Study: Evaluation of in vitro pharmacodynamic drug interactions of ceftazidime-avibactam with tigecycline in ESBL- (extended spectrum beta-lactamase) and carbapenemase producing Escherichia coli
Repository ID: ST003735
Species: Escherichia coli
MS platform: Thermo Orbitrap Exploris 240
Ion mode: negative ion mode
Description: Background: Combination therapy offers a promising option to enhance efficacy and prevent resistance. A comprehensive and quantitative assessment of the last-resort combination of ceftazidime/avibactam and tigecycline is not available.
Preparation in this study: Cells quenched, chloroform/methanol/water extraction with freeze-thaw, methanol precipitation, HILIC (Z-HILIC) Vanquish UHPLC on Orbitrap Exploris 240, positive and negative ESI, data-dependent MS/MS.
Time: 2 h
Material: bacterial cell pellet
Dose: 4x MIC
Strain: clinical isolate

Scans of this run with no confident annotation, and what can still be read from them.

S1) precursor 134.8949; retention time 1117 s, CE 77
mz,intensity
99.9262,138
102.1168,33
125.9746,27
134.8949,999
Likely inorganic or metal-containing ion. A better scan would help confirm this. Estimated probability 0.78. The spectrum may be mixed.

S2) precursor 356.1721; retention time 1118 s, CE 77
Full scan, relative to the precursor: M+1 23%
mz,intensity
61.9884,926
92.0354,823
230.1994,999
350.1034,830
Ion formula probably C17H26NO7-. A better scan would help confirm this. Some main peaks are unassigned, so the spectrum may be mixed.

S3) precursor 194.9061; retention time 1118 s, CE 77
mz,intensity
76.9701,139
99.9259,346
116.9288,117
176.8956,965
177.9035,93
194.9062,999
Likely inorganic or metal-containing ion. Estimated probability 0.80.

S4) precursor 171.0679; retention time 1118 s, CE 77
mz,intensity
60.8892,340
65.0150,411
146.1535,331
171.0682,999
Ion formula probably C9H7N4-. The spectrum may be mixed.

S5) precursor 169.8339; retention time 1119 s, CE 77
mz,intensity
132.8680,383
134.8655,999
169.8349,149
Likely inorganic or metal-containing ion. A better scan would help confirm this. Estimated probability 0.78.

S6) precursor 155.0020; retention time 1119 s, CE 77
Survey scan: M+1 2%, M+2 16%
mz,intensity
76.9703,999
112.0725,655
Ion formula probably C3H7O5S-. A better scan would help confirm this. Estimated probability 0.88.
Chance of each structure for C3H8O5S [M-H]-: methyl 2,2-dihydroxyethanesulfonate, COS(=O)(=O)CC(O)O 0.10 | 2-hydroxypropan-2-yl hydrogen sulfate, CC(C)(O)OS(=O)(=O)O 0.03 | dihydroxymethyl ethanesulfonate, CCS(=O)(=O)OC(O)O 0.03 | not listed 0.84

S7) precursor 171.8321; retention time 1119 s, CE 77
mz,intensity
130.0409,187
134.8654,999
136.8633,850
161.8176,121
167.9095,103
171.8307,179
Likely inorganic or metal-containing ion. A better scan would help confirm this. Estimated probability 0.78.

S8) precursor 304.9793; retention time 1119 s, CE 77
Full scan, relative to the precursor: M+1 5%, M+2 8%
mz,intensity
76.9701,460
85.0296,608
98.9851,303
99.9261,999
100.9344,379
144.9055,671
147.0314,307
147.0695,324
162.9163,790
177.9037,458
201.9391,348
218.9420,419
Likely inorganic or metal-containing ion. Estimated probability 0.80.

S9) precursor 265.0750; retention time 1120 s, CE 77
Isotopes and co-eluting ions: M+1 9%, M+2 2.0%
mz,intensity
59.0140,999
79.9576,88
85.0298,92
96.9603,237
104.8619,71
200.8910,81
Ion formula C10H17O6S-; adduct and structure open. A better scan would help confirm this. Estimated probability 0.93.

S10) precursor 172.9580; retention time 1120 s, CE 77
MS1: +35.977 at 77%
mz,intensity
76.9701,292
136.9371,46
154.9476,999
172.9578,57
Ion formula probably C2H5O5S2-. A better scan would help confirm this. Estimated probability 0.87.

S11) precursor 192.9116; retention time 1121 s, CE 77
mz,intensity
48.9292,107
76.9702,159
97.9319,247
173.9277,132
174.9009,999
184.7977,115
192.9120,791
Likely inorganic or metal-containing ion. A better scan would help confirm this. Estimated probability 0.78.

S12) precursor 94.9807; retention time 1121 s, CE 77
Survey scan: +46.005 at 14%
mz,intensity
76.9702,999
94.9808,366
Ion formula CH3O3S-; adduct and structure open. A better scan would help confirm this. Estimated probability 0.98.
Chance of each structure for CH4O3S [M-H]-: Methanesulfonic acid, CS(=O)(=O)O 0.22 | C=S(=O)(O)O 0.05 | not listed 0.73

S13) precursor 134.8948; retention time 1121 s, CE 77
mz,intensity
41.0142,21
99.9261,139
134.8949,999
Likely inorganic or metal-containing ion. A better scan would help confirm this. Estimated probability 0.78. The spectrum may be mixed.

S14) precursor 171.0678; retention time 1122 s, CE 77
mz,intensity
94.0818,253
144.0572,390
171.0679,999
Ion C9H7N4-, likely [M-H]- of C9H8N4; structure open. A better scan would help confirm this. Estimated probability 0.84. The spectrum may be mixed.

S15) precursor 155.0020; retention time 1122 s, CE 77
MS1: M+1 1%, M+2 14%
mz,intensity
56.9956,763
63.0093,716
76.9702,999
Main product ions: 76.9702 CHO2S-, 63.0093 CH3O3-. Ion formula probably C3H7O5S-. Estimated probability 0.89.
Chance of each structure for C3H8O5S [M-H]-: methyl 2,2-dihydroxyethanesulfonate, COS(=O)(=O)CC(O)O 0.13 | 2-hydroxypropan-2-yl hydrogen sulfate, CC(C)(O)OS(=O)(=O)O 0.04 | dihydroxymethyl ethanesulfonate, CCS(=O)(=O)OC(O)O 0.03 | not listed 0.80

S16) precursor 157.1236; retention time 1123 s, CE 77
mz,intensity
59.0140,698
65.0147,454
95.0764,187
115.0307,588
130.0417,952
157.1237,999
Ion C9H17O2-, likely [M-H]- of C9H18O2; structure open. The spectrum may be mixed.

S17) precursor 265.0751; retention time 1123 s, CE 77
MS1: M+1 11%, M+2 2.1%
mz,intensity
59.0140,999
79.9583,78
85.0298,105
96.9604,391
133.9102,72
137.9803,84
Ion formula C10H17O6S-; adduct and structure open. A better scan would help confirm this. Estimated probability 0.95.

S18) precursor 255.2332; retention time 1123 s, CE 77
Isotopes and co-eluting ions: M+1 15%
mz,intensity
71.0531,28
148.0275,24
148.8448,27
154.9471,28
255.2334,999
Ion formula C16H31O2-; adduct and structure open.

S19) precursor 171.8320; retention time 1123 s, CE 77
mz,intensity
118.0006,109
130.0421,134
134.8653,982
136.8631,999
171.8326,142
Likely inorganic or metal-containing ion. A better scan would help confirm this. Estimated probability 0.78.
